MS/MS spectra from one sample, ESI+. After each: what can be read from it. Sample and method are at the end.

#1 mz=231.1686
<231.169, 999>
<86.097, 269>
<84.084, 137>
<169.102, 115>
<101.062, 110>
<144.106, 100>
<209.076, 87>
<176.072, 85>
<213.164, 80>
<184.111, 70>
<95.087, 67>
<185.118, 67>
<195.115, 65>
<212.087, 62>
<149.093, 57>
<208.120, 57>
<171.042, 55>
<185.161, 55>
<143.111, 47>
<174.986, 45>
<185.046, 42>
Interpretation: Mass differences fit CH2O2 to 185.161. The ion is C11H23N2O3+. This scan alone may not settle the call. Observed at 2.5 min.

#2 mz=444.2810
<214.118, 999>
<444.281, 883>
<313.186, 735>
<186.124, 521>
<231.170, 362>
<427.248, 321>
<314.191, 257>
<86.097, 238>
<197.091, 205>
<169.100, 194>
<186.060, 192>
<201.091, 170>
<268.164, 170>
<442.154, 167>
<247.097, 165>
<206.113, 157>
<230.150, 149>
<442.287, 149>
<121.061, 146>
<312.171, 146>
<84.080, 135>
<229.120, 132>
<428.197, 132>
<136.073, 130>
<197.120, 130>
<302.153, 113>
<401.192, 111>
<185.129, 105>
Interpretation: Mass differences fit NH3 to 427.248. Ion C20H38N5O6+, likely [M+H]+ of C20H37N5O6; structure open. This scan alone may not settle the call. Observed at 2.6 min.

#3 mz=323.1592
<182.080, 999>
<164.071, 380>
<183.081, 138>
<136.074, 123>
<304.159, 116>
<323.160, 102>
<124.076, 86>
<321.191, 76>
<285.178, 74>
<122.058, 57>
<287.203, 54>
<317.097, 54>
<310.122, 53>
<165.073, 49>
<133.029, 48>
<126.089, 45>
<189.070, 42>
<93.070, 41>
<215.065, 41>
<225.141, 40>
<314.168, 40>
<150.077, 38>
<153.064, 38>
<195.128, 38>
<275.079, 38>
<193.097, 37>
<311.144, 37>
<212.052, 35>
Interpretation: Peaks explained: 182.080 C9H12NO3+, 164.071 C9H10NO2+, 136.074 C8H10NO+, 133.029 C8H5O2+, 124.076 C7H10NO+, 122.058 C7H8NO+. Tentative composition C16H23N2O5+. Observed at 2.7 min.

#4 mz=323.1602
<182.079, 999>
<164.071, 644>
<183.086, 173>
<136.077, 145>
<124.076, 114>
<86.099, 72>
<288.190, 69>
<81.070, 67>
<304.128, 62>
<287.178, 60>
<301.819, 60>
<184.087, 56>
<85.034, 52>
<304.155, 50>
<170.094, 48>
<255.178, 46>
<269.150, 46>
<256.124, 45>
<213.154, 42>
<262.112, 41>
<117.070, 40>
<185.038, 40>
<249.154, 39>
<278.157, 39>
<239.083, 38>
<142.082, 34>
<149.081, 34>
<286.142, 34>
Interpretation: Main product ions: 182.079 C9H12NO3+, 170.094 C12H12N+, 164.071 C9H10NO2+, 136.077 C8H10NO+, 124.076 C7H10NO+, 81.070 C6H9+. Tentative composition C16H23N2O5+. Observed at 2.7 min.

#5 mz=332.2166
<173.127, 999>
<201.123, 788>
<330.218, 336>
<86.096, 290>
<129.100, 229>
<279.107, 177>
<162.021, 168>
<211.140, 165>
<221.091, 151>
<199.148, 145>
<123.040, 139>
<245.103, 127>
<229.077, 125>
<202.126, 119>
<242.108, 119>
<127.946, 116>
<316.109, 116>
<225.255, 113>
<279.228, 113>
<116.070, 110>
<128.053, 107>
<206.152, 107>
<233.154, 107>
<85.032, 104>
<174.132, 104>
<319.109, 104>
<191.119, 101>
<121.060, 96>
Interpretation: Ion C15H30N3O5+, likely [M+H]+ of C15H29N3O5; structure open. This scan alone may not settle the call. Observed at 2.5 min.

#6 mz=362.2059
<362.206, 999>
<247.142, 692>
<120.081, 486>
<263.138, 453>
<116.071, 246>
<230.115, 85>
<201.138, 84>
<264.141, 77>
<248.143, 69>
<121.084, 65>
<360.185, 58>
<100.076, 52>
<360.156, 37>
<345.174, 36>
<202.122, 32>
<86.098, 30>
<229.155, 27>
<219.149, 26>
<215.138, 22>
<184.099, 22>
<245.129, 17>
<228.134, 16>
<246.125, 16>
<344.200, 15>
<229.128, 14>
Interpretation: Tentatively Val-Phe-Pro, CC(C)C(N)C(=O)NC(Cc1ccccc1)C(=O)N1CCCC1C(=O)O or a related isomer (C19H27N3O4, [M+H]+). Likely class: Carboxylic acids and derivatives. Observed at 2.5 min.

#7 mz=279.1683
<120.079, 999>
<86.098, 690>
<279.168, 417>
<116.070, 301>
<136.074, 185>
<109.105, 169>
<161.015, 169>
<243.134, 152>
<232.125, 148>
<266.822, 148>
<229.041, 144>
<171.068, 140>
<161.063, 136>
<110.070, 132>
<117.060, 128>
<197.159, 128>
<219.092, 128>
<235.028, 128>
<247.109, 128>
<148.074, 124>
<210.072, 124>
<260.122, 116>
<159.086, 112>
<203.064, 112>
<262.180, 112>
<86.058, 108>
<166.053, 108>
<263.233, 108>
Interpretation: The ion is C15H23N2O3+. This scan alone may not settle the call. Observed at 2.7 min.

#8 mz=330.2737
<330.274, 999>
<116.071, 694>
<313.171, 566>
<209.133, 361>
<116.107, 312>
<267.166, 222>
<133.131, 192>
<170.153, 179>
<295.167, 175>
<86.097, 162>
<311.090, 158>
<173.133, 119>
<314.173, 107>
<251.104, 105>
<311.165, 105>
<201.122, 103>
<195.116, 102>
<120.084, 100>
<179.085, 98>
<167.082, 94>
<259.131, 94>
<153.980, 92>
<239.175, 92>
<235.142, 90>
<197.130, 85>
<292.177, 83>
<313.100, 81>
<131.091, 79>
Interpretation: Low-mass fragments fit 133.131 C6H17N2O+, 116.071 C5H10NO2+, 86.097 C5H12N+. Formula: undetermined. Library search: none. Observed at 2.7 min.

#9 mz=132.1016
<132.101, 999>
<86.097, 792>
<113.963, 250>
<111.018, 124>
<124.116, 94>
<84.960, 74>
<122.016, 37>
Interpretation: Mass differences fit CH2O2 to 86.097. Tentatively Leucine, CC(C)CC(N)C(=O)O or a related isomer (C6H13NO2, [M+H]+). Likely class: Carboxylic acids and derivatives. This scan alone may not settle the call. Observed at 2.5 min.
Possible structures for C6H13NO2 [M+H]+ (probability): Leucine, CC(C)CC(N)C(=O)O, p=56% | Isoleucine, CCC(C)C(N)C(=O)O, p=6% | other, p=38%

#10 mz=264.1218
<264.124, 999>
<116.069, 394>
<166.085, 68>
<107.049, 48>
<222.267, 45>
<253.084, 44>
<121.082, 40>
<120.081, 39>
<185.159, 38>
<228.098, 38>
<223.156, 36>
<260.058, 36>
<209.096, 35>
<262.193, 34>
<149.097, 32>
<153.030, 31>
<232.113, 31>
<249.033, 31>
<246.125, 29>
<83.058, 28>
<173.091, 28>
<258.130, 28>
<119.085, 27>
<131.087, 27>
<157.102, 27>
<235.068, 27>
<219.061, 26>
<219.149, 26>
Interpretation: Ion C14H18NO4+, likely [M+H]+ of C14H17NO4; structure open. This scan alone may not settle the call. Observed at 2.7 min.

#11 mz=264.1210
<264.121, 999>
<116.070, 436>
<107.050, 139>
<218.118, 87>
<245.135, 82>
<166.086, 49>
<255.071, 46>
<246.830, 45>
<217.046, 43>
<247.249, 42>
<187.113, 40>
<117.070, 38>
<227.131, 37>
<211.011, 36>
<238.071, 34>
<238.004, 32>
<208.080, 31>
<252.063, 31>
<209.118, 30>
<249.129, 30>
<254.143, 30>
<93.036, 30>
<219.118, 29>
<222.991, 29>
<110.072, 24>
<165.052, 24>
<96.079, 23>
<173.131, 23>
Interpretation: Ion C14H18NO4+, likely [M+H]+ of C14H17NO4; structure open. This scan alone may not settle the call. Observed at 2.7 min.

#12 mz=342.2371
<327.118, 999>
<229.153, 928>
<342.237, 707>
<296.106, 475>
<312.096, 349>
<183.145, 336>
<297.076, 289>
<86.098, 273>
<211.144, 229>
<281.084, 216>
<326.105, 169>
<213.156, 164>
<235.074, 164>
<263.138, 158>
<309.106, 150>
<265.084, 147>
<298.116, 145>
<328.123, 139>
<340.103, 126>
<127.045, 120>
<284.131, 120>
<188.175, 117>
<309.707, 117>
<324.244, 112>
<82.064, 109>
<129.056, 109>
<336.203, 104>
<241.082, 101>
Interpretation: Tentative composition C17H32N3O4+. This scan alone may not settle the call. Some main peaks are unassigned, so the spectrum may be mixed. Observed at 2.6 min.

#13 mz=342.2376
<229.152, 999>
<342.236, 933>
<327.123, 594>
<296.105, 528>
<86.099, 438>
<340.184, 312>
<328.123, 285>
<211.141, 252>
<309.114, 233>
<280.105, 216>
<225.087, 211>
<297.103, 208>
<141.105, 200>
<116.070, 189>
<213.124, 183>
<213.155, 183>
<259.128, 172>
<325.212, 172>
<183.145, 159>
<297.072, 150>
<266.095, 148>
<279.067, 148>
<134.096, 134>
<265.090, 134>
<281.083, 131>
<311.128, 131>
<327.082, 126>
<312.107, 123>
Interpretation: The ion is C17H32N3O4+. This scan alone may not settle the call. Some main peaks are unassigned, so the spectrum may be mixed. Observed at 2.7 min.

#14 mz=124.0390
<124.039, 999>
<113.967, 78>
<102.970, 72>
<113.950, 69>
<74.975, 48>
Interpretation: Tentative composition C6H6NO2+. Observed at 2.5 min.

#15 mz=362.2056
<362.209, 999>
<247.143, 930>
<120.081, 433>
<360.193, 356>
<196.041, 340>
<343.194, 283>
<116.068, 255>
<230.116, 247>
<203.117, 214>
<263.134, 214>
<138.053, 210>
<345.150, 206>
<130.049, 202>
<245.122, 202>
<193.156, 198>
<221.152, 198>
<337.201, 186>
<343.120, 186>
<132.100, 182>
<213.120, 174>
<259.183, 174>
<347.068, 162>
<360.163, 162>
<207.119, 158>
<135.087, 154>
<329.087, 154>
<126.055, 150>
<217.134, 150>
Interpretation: Ion C19H28N3O4+, likely [M+H]+ of C19H27N3O4; structure open. This scan alone may not settle the call. Observed at 2.7 min.

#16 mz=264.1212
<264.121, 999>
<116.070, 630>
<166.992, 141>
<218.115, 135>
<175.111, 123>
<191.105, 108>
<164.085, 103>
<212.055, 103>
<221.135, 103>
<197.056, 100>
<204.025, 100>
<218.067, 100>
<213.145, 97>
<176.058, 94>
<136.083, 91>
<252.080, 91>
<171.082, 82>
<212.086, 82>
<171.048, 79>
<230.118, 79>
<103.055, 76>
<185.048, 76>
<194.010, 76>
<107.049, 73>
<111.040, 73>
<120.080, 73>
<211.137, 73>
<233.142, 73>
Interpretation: Mass differences fit CH2O2 to 218.115. Tentative composition C14H18NO4+. This scan alone may not settle the call. Observed at 2.6 min.

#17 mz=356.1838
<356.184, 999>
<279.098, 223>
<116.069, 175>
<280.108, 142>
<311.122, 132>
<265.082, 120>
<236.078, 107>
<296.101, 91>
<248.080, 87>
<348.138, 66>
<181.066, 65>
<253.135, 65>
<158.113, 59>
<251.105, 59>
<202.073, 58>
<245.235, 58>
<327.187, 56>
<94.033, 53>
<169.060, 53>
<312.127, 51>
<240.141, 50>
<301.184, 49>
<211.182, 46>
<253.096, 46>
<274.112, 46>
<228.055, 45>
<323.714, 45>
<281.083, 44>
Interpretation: Mass differences fit C2H7N to 311.122. Fragment formulas: 311.122 C19H19O4+, 279.098 C18H15O3+, 116.069 C5H10NO2+. Tentative composition C21H26NO4+. Observed at 2.7 min.

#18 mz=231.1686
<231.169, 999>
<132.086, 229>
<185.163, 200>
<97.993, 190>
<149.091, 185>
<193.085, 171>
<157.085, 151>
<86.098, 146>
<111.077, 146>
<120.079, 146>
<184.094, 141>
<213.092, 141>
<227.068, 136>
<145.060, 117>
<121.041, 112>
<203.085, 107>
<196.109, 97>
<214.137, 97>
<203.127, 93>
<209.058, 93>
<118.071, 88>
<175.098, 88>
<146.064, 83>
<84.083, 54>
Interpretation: Mass differences fit CH2O2 to 185.163. Tentative composition C11H23N2O3+. This scan alone may not settle the call. Observed at 2.6 min.

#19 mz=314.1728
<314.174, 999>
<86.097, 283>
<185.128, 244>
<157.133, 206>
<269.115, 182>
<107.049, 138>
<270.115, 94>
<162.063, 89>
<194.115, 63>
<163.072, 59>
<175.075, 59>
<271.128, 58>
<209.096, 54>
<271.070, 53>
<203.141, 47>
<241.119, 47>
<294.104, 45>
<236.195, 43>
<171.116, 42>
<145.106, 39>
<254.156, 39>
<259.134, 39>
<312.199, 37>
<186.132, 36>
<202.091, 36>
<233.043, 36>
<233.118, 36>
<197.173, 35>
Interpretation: Mass differences fit C2H7N to 269.115, C5H7NO3 to 185.128. Low-mass fragments fit 86.097 C5H12N+. Formula: undetermined. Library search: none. Observed at 2.5 min.

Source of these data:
Sample origin: Mus musculus
Instrument: maXis
This injection: treatment: high-fat diet; method: reverse phase C18, ESI positive, maXis Impact HD; strain: C57Bl/6; time: 5 months; health: FVB, NASH driven HCC; material: feces; antibiotics: none; extract: ethanol-water (9:1)
Study: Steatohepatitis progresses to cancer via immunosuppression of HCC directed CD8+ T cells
